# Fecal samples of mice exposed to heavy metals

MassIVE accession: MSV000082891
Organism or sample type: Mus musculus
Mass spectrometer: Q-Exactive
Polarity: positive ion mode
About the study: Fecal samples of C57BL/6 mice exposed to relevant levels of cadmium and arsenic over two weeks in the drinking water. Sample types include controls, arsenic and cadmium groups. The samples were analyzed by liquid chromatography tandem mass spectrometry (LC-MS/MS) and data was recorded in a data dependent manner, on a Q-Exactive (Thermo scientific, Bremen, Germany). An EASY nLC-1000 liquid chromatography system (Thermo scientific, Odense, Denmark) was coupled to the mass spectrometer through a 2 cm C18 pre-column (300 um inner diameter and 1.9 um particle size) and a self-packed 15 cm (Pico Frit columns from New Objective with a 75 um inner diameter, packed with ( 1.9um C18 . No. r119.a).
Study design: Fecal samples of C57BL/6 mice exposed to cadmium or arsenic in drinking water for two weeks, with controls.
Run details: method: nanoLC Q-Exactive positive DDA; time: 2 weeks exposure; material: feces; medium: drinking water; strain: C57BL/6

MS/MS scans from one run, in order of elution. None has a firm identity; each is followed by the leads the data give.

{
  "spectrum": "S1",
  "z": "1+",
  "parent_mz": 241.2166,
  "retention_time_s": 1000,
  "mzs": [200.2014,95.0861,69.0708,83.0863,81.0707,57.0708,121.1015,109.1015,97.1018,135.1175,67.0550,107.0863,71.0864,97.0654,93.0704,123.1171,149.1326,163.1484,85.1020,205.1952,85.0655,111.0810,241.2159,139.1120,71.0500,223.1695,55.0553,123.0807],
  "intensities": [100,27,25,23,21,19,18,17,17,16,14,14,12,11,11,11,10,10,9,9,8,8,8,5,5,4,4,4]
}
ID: Composition C15H29O2+; not identified further.
Annotated peaks: m/z 241.2159 precursor; m/z 205.1952 C15H25+ (2 H2O lost); m/z 163.1484 C12H19+ (C3H10O2 lost); m/z 139.1120 C9H15O+; m/z 123.1171 C9H15+; m/z 123.0807 C8H11O+; m/z 121.1015 C9H13+; m/z 111.0810 C7H11O+; m/z 109.1015 C8H13+; m/z 107.0863 C8H11+; m/z 97.1018 C7H13+; m/z 97.0654 C6H9O+; m/z 95.0861 C7H11+; m/z 93.0704 C7H9+; m/z 85.1020 C6H13+; m/z 85.0655 C5H9O+; m/z 83.0863 C6H11+; m/z 81.0707 C6H9+; m/z 71.0864 C5H11+; m/z 71.0500 C4H7O+; m/z 69.0708 C5H9+; m/z 67.0550 C5H7+; m/z 57.0708 C4H9+; m/z 55.0553 C4H7+

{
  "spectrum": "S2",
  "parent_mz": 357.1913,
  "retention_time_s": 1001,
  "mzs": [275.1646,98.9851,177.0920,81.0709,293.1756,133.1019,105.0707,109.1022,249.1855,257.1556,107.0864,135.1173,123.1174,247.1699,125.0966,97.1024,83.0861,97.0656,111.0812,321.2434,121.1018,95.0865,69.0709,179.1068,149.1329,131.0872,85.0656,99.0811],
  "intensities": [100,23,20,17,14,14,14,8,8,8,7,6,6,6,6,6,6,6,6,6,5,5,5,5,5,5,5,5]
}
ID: Ion formula probably C18H29O7+.
Annotated peaks: m/z 293.1756 C17H25O4+ (CH2O2 + H2O lost); m/z 275.1646 C17H23O3+ (CH6O4 lost); m/z 257.1556 C17H21O2+; m/z 249.1855 C16H25O2+; m/z 247.1699 C16H23O2+; m/z 179.1068 C11H15O2+; m/z 177.0920 C11H13O2+; m/z 149.1329 C11H17+; m/z 135.1173 C10H15+; m/z 133.1019 C10H13+; m/z 125.0966 C8H13O+; m/z 123.1174 C9H15+; m/z 121.1018 C9H13+; m/z 111.0812 C7H11O+; m/z 109.1022 C8H13+; m/z 107.0864 C8H11+; m/z 105.0707 C8H9+; m/z 99.0811 C6H11O+; m/z 97.1024 C7H13+; m/z 97.0656 C6H9O+; m/z 95.0865 C7H11+; m/z 85.0656 C5H9O+; m/z 83.0861 C6H11+; m/z 81.0709 C6H9+; m/z 69.0709 C5H9+

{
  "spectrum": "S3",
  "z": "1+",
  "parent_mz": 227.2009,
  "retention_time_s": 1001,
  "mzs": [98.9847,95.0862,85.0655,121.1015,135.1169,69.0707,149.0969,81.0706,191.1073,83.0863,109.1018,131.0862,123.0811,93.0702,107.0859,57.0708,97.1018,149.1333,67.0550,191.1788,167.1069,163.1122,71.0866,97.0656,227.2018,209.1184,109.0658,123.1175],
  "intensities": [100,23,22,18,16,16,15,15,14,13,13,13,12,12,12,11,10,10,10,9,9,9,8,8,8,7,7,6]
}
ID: Ion C14H27O2+, likely [M+H]+ of C14H26O2; structure open. Likely class: Fatty Acyls.
Annotated peaks: m/z 227.2018 precursor; m/z 149.1333 C11H17+ (C3H10O2 lost); m/z 123.1175 C9H15+; m/z 123.0811 C8H11O+; m/z 121.1015 C9H13+; m/z 109.1018 C8H13+; m/z 109.0658 C7H9O+; m/z 107.0859 C8H11+; m/z 97.1018 C7H13+; m/z 97.0656 C6H9O+; m/z 95.0862 C7H11+; m/z 93.0702 C7H9+; m/z 85.0655 C5H9O+; m/z 83.0863 C6H11+; m/z 81.0706 C6H9+; m/z 71.0866 C5H11+; m/z 69.0707 C5H9+; m/z 67.0550 C5H7+; m/z 57.0708 C4H9+

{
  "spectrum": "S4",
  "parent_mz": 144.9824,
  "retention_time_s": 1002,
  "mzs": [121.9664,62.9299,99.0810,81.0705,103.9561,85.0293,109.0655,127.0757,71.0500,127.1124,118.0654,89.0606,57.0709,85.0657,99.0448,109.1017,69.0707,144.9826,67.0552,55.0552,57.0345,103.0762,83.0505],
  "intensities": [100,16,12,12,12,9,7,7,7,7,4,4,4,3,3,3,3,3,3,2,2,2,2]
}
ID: No annotation.

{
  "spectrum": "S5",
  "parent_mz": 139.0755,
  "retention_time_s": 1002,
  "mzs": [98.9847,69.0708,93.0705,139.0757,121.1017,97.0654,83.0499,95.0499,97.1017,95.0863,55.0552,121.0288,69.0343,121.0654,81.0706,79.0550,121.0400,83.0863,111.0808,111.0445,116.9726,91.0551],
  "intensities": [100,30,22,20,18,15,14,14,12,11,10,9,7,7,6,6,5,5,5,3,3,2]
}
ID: Ion C8H11O2+, likely [M+H]+ of C8H10O2; structure open.

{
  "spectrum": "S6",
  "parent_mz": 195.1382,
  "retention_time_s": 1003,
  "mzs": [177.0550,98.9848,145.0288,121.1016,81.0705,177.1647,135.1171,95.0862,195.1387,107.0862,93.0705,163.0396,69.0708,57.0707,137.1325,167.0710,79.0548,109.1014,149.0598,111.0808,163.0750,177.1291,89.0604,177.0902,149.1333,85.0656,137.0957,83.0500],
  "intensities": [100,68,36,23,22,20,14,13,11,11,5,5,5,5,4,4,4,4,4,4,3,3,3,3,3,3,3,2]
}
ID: Ion C12H19O2+, likely [M+H]+ of C12H18O2; structure open. Some main peaks are unassigned, so the spectrum may be mixed.

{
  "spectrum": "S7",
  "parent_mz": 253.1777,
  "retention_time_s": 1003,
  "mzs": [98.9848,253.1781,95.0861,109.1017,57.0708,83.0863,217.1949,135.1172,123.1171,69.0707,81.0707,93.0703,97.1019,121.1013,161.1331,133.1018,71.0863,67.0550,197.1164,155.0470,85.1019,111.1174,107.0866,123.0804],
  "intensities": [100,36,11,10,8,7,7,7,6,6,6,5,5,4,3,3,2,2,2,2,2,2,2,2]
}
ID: Ion formula probably C13H26NaO3+.

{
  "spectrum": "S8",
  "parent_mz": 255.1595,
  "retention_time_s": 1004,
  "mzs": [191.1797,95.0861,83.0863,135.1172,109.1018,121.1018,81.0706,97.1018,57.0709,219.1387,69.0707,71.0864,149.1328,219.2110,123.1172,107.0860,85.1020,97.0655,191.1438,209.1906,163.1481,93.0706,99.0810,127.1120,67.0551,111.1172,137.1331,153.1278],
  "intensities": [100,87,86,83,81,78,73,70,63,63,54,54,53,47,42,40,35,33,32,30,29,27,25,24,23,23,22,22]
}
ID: Ion formula probably C14H23O4+.
Annotated peaks: m/z 219.1387 C14H19O2+ (2 H2O lost); m/z 191.1438 C13H19O+ (CH2O2 + H2O lost); m/z 163.1481 C12H19+ (C2H4O4 lost); m/z 153.1278 C10H17O+; m/z 149.1328 C11H17+; m/z 137.1331 C10H17+; m/z 135.1172 C10H15+; m/z 127.1120 C8H15O+; m/z 123.1172 C9H15+; m/z 121.1018 C9H13+; m/z 111.1172 C8H15+; m/z 109.1018 C8H13+; m/z 107.0860 C8H11+; m/z 99.0810 C6H11O+; m/z 97.1018 C7H13+; m/z 97.0655 C6H9O+; m/z 95.0861 C7H11+; m/z 93.0706 C7H9+; m/z 85.1020 C6H13+; m/z 83.0863 C6H11+; m/z 81.0706 C6H9+; m/z 71.0864 C5H11+; m/z 69.0707 C5H9+; m/z 67.0551 C5H7+; m/z 57.0709 C4H9+

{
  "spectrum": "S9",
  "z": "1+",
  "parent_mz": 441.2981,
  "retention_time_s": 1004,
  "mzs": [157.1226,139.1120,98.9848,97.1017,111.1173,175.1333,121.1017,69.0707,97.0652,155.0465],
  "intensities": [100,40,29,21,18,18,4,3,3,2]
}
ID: Ion formula probably C28H41O4+. This scan alone may not settle the call.
Annotated peaks: m/z 175.1333 C9H19O3+; m/z 157.1226 C9H17O2+; m/z 139.1120 C9H15O+; m/z 111.1173 C8H15+; m/z 97.1017 C7H13+

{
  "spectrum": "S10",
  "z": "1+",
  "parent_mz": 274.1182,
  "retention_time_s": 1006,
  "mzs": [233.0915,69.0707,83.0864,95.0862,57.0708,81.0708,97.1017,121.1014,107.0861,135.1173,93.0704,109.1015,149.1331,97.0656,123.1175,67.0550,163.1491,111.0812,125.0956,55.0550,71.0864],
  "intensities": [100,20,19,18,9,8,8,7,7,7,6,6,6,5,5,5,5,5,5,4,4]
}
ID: Low-mass fragments fit 135.1173 C10H15+, 123.1175 C9H15+, 121.1014 C9H13+, 109.1015 C8H13+, 107.0861 C8H11+, 97.1017 C7H13+, 97.0656 C6H9O+, 95.0862 C7H11+, 93.0704 C7H9+, 83.0864 C6H11+, 81.0708 C6H9+, 69.0707 C5H9+, 57.0708 C4H9+.

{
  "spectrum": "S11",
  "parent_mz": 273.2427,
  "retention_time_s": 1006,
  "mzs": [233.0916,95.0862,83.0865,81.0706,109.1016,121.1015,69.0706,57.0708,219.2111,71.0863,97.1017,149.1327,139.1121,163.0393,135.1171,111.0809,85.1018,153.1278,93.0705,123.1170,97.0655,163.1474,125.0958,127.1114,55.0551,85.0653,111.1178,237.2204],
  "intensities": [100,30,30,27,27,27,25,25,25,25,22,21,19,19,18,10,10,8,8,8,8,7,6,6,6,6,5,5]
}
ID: Ion C16H33O3+, likely [M+H]+ of C16H32O3; structure open. Likely class: Fatty Acyls.
Annotated peaks: m/z 219.2111 C16H27+ (3 H2O lost); m/z 149.1327 C11H17+; m/z 139.1121 C9H15O+; m/z 135.1171 C10H15+; m/z 127.1114 C8H15O+; m/z 125.0958 C8H13O+; m/z 123.1170 C9H15+; m/z 121.1015 C9H13+; m/z 111.1178 C8H15+; m/z 111.0809 C7H11O+; m/z 109.1016 C8H13+; m/z 97.1017 C7H13+; m/z 97.0655 C6H9O+; m/z 95.0862 C7H11+; m/z 93.0705 C7H9+; m/z 85.1018 C6H13+; m/z 85.0653 C5H9O+; m/z 83.0865 C6H11+; m/z 81.0706 C6H9+; m/z 71.0863 C5H11+; m/z 69.0706 C5H9+; m/z 57.0708 C4H9+; m/z 55.0551 C4H7+
Ranked candidates for C16H32O3 [M+H]+: 16-hydroxypalmitic acid, O=C(O)CCCCCCCCCCCCCCCO 14%; not listed 86%

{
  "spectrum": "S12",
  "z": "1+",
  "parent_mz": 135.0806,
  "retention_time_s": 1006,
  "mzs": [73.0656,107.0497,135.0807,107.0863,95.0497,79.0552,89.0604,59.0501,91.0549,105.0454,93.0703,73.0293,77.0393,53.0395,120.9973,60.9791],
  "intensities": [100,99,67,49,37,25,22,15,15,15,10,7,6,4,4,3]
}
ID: Composition C9H11O+; not identified further.
Annotated peaks: m/z 135.0807 precursor; m/z 107.0863 C8H11+ (CO lost); m/z 107.0497 C7H7O+ (C2H4 lost); m/z 95.0497 C6H7O+ (C3H4 lost); m/z 93.0703 C7H9+ (C2H2O lost); m/z 91.0549 C7H7+ (C2H4O lost); m/z 79.0552 C6H7+ (C3H4O lost); m/z 77.0393 C6H5+ (C3H6O lost); m/z 59.0501 C3H7O+ (C6H4 lost); m/z 53.0395 C4H5+ (C5H6O lost)

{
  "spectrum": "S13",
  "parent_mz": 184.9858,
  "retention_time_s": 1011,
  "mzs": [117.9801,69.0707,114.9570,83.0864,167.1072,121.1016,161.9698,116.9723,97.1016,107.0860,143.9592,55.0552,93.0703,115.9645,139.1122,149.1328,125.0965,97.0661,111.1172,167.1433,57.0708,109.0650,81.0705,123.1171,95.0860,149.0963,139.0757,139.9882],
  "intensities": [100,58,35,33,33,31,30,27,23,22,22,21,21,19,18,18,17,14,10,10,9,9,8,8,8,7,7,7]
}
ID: Unknown.

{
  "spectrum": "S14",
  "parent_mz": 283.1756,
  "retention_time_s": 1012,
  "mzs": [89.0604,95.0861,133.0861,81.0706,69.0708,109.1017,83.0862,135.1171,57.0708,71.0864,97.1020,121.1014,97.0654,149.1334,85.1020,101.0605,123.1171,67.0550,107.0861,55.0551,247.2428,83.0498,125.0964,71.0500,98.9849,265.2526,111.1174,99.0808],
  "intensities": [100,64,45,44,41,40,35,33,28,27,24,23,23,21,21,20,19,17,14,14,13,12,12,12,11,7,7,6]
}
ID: Likely Hexaethylene glycol, OCCOCCOCCOCCOCCOCCO (C12H26O7, [M+H]+). Likely class: Organooxygen compounds. This scan alone may not settle the call.
Annotated peaks: m/z 149.1334 C11H17+; m/z 135.1171 C10H15+; m/z 133.0861 C6H13O3+ (piece *CCOCCOCCO); m/z 125.0964 C8H13O+; m/z 123.1171 C9H15+; m/z 121.1014 C9H13+; m/z 111.1174 C8H15+; m/z 109.1017 C8H13+; m/z 107.0861 C8H11+; m/z 101.0605 C5H9O2+; m/z 99.0808 C6H11O+; m/z 97.1020 C7H13+; m/z 97.0654 C6H9O+; m/z 95.0861 C7H11+; m/z 89.0604 C4H9O2+ (piece *CCOCCO); m/z 85.1020 C6H13+; m/z 83.0862 C6H11+; m/z 83.0498 C5H7O+; m/z 81.0706 C6H9+; m/z 71.0864 C5H11+; m/z 71.0500 C4H7O+; m/z 69.0708 C5H9+; m/z 67.0550 C5H7+; m/z 57.0708 C4H9+; m/z 55.0551 C4H7+
Ranked candidates for C12H26O7 [M+H]+: Hexaethylene glycol, OCCOCCOCCOCCOCCOCCO 85%; not listed 15%

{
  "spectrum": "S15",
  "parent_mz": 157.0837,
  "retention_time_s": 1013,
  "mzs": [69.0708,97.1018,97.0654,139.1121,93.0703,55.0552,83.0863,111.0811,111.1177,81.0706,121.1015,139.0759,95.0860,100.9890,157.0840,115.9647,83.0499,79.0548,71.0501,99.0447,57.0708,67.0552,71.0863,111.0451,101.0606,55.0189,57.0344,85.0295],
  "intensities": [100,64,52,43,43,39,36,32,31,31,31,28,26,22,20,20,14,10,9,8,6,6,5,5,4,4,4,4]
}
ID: Ion C6H14NaO3+, likely [M+Na]+ of C6H14O3; structure open.
